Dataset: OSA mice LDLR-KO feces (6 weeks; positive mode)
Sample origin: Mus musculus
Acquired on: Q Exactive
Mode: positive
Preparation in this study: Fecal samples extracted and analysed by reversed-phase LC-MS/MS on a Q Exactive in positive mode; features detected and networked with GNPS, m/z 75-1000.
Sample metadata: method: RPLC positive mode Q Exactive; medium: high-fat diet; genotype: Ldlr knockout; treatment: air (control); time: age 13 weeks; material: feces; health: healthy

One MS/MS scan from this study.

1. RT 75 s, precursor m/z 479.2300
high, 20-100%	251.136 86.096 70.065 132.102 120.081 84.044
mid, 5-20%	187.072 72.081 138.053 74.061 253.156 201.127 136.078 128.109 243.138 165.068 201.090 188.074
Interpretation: Fragments with one fitting formula: 120.081 C8H10N+, 86.096 C5H12N+, 84.044 C4H6NO+, 74.061 C3H8NO+, 72.081 C4H10N+, 70.065 C4H8N+. No confident formula. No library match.
